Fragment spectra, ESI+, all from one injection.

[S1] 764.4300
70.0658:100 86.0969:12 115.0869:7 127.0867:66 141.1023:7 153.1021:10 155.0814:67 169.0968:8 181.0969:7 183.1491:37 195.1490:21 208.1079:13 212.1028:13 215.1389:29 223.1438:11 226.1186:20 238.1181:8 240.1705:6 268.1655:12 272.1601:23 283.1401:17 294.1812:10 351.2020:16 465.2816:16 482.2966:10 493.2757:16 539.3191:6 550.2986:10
Best ion formula, uncertain: C35H58N9O10+. CE 35.
Assigned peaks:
m/z 70.0658 C4H8N+
m/z 86.0969 C5H12N+
m/z 115.0869 C5H11N2O+
m/z 127.0867 C6H11N2O+
m/z 141.1023 C7H13N2O+
m/z 153.1021 C8H13N2O+
m/z 155.0814 C7H11N2O2+
m/z 169.0968 C8H13N2O2+
m/z 181.0969 C9H13N2O2+
m/z 183.1491 C10H19N2O+
m/z 195.1490 C11H19N2O+
m/z 208.1079 C10H14N3O2+
m/z 212.1028 C9H14N3O3+
m/z 215.1389 C10H19N2O3+
m/z 223.1438 C12H19N2O2+
m/z 226.1186 C10H16N3O3+
m/z 238.1181 C11H16N3O3+
m/z 240.1705 C12H22N3O2+
m/z 268.1655 C13H22N3O3+
m/z 272.1601 C12H22N3O4+
m/z 294.1812 C15H24N3O3+
m/z 351.2020 C16H31O8+
m/z 539.3191 C25H43N6O7+
m/z 550.2986 C25H40N7O7+
Structure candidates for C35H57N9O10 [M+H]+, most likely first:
CCC(C)C(NC(=O)C1CCCN1C(=O)CNC(=O)C(C)NC(=O)C1CCCN1C(=O)CN)C(=O)NCC(=O)N1CCCC1C(=O)NC(C(=O)O)C(C)C 19%
CC(C)CC(NC(=O)C1CCCN1C(=O)CNC(=O)C(C)NC(=O)C1CCCN1C(=O)CN)C(=O)NCC(=O)N1CCCC1C(=O)NC(C(=O)O)C(C)C (in silico) 7%
not listed 74%

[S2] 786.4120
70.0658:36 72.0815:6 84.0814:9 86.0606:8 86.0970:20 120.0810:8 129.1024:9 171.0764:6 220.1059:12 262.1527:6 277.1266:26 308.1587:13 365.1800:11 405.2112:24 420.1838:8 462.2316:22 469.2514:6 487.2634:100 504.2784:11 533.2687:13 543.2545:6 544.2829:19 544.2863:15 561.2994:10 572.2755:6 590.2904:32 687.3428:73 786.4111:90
Best ion formula, uncertain: C35H57N9NaO10+. This ion alone may not settle the call. CE 35.
Assigned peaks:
m/z 70.0658 C4H8N+
m/z 72.0815 C4H10N+
m/z 84.0814 C5H10N+
m/z 86.0606 C4H8NO+
m/z 86.0970 C5H12N+
m/z 120.0810 C8H10N+
m/z 129.1024 C6H13N2O+
m/z 171.0764 C7H11N2O3+
m/z 365.1800 C15H26N4NaO5+
m/z 543.2545 C24H36N6NaO7+
m/z 561.2994 C22H41N8O9+
m/z 687.3428 C30H48N8NaO9+ (C5H9NO lost)
m/z 786.4111 C35H57N9NaO10+ (precursor)

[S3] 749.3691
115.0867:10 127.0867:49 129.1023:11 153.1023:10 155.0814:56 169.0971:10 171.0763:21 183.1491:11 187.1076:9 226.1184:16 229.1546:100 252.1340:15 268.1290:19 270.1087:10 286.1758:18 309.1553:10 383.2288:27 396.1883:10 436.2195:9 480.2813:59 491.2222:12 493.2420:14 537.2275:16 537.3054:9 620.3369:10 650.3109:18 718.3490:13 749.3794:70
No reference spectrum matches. No formula scored well. By mass alone: 171.0763 C7H11N2O3+, 169.0971 C8H13N2O2+, 155.0814 C7H11N2O2+, 153.1023 C8H13N2O+, 129.1023 C6H13N2O+, 127.0867 C6H11N2O+, 115.0867 C5H11N2O+. CE 35.

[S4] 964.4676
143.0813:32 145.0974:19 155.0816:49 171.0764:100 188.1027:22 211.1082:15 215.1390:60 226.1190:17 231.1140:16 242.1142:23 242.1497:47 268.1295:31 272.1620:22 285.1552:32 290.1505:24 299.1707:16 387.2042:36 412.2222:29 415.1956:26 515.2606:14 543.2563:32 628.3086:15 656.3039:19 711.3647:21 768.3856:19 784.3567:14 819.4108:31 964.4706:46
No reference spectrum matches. No formula scored well. By mass alone: 171.0764 C7H11N2O3+, 155.0816 C7H11N2O2+, 145.0974 C6H13N2O2+, 143.0813 C6H11N2O2+. CE 35.

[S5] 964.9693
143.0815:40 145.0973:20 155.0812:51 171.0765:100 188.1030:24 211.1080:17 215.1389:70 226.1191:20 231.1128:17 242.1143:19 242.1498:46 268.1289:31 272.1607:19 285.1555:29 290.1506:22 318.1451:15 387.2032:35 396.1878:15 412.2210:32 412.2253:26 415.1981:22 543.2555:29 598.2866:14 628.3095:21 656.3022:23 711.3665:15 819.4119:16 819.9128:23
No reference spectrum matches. No formula scored well. By mass alone: 171.0765 C7H11N2O3+, 145.0973 C6H13N2O2+, 143.0815 C6H11N2O2+. CE 35.

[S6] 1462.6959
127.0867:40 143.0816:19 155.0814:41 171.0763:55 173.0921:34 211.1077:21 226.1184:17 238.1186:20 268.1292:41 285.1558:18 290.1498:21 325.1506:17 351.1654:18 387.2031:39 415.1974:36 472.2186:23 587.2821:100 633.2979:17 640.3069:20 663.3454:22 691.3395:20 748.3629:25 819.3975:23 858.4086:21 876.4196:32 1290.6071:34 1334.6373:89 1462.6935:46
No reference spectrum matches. No formula scored well. By mass alone: 173.0921 C7H13N2O3+, 171.0763 C7H11N2O3+, 155.0814 C7H11N2O2+, 143.0816 C6H11N2O2+, 127.0867 C6H11N2O+. CE 35.

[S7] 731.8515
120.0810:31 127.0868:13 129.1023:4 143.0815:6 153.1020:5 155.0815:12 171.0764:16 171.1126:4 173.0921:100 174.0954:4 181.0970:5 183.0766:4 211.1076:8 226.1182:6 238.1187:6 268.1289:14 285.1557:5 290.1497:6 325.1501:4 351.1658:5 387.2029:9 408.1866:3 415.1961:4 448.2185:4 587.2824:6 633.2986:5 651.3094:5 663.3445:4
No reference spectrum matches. No formula scored well. By mass alone: 173.0921 C7H13N2O3+, 171.0764 C7H11N2O3+, 155.0815 C7H11N2O2+, 143.0815 C6H11N2O2+, 127.0868 C6H11N2O+, 120.0810 C8H10N+. CE 35.

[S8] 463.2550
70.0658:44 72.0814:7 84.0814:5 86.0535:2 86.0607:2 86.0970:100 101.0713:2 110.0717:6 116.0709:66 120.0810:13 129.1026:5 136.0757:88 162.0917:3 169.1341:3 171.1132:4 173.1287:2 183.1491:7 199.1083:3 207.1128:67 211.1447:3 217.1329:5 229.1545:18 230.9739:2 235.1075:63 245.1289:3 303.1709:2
Best ion formula, uncertain: C23H35N4O6+. CE 35.
Assigned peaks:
m/z 70.0658 C4H8N+
m/z 72.0814 C4H10N+
m/z 84.0814 C5H10N+
m/z 86.0970 C5H12N+
m/z 110.0717 C5H8N3+
m/z 116.0709 C5H10NO2+
m/z 120.0810 C8H10N+
m/z 129.1026 C6H13N2O+
m/z 136.0757 C8H10NO+
m/z 183.1491 C10H19N2O+
m/z 207.1128 C11H15N2O2+
m/z 217.1329 C13H17N2O+
m/z 229.1545 C11H21N2O3+
m/z 235.1075 C12H15N2O3+

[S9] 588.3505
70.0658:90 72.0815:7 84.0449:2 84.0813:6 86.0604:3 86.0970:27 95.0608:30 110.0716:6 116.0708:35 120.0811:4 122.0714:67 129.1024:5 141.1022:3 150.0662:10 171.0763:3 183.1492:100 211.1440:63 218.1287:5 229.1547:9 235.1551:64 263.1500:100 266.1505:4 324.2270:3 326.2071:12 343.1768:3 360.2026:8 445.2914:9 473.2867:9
Ion C29H46N7O6+, likely [M+H]+ of C29H45N7O6; structure open. CE 35.
Assigned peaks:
m/z 70.0658 C4H8N+
m/z 72.0815 C4H10N+
m/z 84.0813 C5H10N+
m/z 86.0970 C5H12N+
m/z 95.0608 C5H7N2+
m/z 110.0716 C5H8N3+
m/z 116.0708 C5H10NO2+
m/z 120.0811 C8H10N+
m/z 122.0714 C6H8N3+
m/z 129.1024 C6H13N2O+
m/z 150.0662 C7H8N3O+
m/z 183.1492 C10H19N2O+
m/z 211.1440 C11H19N2O2+
m/z 218.1287 C12H16N3O+
m/z 229.1547 C11H21N2O3+
m/z 326.2071 C16H28N3O4+
m/z 360.2026 C18H26N5O3+
m/z 445.2914 C23H37N6O3+ (C6H9NO3 lost)
m/z 473.2867 C24H37N6O4+ (C5H9NO2 lost)

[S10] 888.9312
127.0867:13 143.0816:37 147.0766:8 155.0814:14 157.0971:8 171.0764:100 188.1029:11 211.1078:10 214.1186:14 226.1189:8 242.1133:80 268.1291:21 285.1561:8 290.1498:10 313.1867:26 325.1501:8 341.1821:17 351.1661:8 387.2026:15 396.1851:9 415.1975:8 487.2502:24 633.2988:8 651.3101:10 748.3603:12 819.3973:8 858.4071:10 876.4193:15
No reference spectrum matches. No formula scored well. By mass alone: 171.0764 C7H11N2O3+, 157.0971 C7H13N2O2+, 155.0814 C7H11N2O2+, 147.0766 C5H11N2O3+, 143.0816 C6H11N2O2+, 127.0867 C6H11N2O+. CE 35.

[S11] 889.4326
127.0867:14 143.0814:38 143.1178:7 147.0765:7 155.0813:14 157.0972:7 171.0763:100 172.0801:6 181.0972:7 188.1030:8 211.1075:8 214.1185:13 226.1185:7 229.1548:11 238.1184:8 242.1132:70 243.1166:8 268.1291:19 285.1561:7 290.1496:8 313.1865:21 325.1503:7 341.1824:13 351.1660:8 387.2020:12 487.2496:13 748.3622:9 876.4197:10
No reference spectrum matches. No formula scored well. By mass alone: 171.0763 C7H11N2O3+, 157.0972 C7H13N2O2+, 155.0813 C7H11N2O2+, 147.0765 C5H11N2O3+, 143.1178 C7H15N2O+, 143.0814 C6H11N2O2+, 127.0867 C6H11N2O+. CE 35.

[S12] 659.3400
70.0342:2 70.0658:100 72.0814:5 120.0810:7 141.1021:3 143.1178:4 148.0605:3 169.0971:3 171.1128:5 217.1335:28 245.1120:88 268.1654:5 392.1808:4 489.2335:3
[M+H]+ of C32H46N6O9; probably CC(NC(=O)C(N)C(C)C)C(=O)N1CCCC1C(=O)NC(Cc1ccccc1)C(=O)N1CCCC1C(=O)NC(CCC(=O)O)C(=O)O or a near isomer. Likely class: Carboxylic acids and derivatives. CE 35.
Assigned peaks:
m/z 70.0658 C4H8N+
m/z 72.0814 C4H10N+
m/z 120.0810 C8H10N+
m/z 143.1178 C7H15N2O+
m/z 171.1128 C8H15N2O2+
m/z 217.1335 C13H17N2O+
m/z 245.1120 C8H15N5O4+•
m/z 268.1654 C13H22N3O3+
Structure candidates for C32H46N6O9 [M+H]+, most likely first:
CC(NC(=O)C(N)C(C)C)C(=O)N1CCCC1C(=O)NC(Cc1ccccc1)C(=O)N1CCCC1C(=O)NC(CCC(=O)O)C(=O)O 74%
not listed 26%

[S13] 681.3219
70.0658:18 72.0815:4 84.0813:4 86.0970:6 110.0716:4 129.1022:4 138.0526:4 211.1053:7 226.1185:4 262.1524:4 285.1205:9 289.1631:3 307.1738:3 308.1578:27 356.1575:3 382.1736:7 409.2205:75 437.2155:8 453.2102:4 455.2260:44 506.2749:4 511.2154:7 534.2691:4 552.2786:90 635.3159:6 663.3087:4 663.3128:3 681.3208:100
Tentatively CC(NC(=O)C(N)C(C)C)C(=O)N1CCCC1C(=O)NC(Cc1ccccc1)C(=O)N1CCCC1C(=O)NC(CCC(=O)O)C(=O)O or a related isomer (C32H46N6O9, [M+Na]+). CE 35.
Assigned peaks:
m/z 70.0658 C4H8N+
m/z 72.0815 C4H10N+
m/z 84.0813 C5H10N+
m/z 86.0970 C5H12N+
m/z 110.0716 C5H8N3+
m/z 129.1022 C6H13N2O+
m/z 138.0526 C5H9NNaO2+
m/z 211.1053 C8H16N2NaO3+
m/z 226.1185 C10H16N3O3+
m/z 262.1524 C12H21N3NaO2+
m/z 511.2154 C21H31N6O9+ (C11H15Na lost)
m/z 552.2786 C27H39N5NaO6+ (C5H7NO3 lost)
m/z 635.3159 C31H44N6NaO7+ (CH2O2 lost)
m/z 681.3208 C32H46N6NaO9+ (precursor)
Structure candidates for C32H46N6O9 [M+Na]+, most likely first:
CC(NC(=O)C(N)C(C)C)C(=O)N1CCCC1C(=O)NC(Cc1ccccc1)C(=O)N1CCCC1C(=O)NC(CCC(=O)O)C(=O)O 35%
not listed 65%

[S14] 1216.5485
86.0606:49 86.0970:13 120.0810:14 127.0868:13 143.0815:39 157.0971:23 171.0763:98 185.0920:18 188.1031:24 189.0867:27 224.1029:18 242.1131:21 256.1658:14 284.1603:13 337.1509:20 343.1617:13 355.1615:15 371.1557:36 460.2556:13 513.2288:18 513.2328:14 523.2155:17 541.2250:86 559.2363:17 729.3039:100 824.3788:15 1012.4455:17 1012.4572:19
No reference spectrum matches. No formula scored well. By mass alone: 171.0763 C7H11N2O3+, 157.0971 C7H13N2O2+, 143.0815 C6H11N2O2+, 127.0868 C6H11N2O+, 120.0810 C8H10N+, 86.0606 C4H8NO+. CE 35.

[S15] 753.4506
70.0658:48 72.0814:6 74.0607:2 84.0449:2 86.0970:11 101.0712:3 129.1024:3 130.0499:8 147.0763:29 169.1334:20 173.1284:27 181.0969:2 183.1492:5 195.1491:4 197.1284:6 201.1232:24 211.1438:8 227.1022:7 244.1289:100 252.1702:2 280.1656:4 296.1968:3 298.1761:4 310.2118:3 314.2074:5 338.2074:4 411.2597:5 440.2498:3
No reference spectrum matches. No formula scored well. By mass alone: 173.1284 C8H17N2O2+, 169.1334 C9H17N2O+, 147.0763 C5H11N2O3+, 130.0499 C5H8NO3+, 86.0970 C5H12N+. CE 35.

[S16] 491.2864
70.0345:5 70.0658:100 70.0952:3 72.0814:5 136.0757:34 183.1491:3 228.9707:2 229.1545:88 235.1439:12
Best ion formula, uncertain: C25H39N4O6+. CE 35.
Assigned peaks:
m/z 70.0658 C4H8N+
m/z 72.0814 C4H10N+
m/z 136.0757 C8H10NO+
m/z 229.1545 C11H21N2O3+
m/z 235.1439 C13H19N2O2+

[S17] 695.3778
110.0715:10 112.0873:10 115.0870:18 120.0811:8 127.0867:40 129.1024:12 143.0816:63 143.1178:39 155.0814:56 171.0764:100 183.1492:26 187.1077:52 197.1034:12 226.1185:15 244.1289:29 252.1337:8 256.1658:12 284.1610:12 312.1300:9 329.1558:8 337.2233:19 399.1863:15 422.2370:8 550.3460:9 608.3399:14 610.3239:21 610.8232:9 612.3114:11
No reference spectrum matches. No formula scored well. By mass alone: 171.0764 C7H11N2O3+, 155.0814 C7H11N2O2+, 143.1178 C7H15N2O+, 143.0816 C6H11N2O2+, 129.1024 C6H13N2O+, 127.0867 C6H11N2O+, 120.0811 C8H10N+, 115.0870 C5H11N2O+, 112.0873 C5H10N3+, 110.0715 C5H8N3+. CE 35.

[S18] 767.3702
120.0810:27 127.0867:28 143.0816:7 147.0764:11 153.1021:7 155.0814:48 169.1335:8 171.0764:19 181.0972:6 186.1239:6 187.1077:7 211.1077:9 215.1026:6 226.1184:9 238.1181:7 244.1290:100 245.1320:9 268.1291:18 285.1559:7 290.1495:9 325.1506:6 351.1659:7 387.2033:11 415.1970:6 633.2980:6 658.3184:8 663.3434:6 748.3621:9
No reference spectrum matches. No formula scored well. By mass alone: 171.0764 C7H11N2O3+, 169.1335 C9H17N2O+, 155.0814 C7H11N2O2+, 153.1021 C8H13N2O+, 147.0764 C5H11N2O3+, 143.0816 C6H11N2O2+, 127.0867 C6H11N2O+, 120.0810 C8H10N+. CE 35.

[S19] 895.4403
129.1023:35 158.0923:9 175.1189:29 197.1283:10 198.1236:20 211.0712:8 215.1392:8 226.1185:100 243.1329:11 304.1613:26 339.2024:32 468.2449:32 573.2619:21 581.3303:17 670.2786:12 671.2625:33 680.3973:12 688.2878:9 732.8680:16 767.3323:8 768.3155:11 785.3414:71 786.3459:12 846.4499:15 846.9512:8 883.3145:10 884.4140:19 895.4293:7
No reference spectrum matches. No formula scored well. By mass alone: 158.0923 C6H12N3O2+, 129.1023 C6H13N2O+. CE 35.
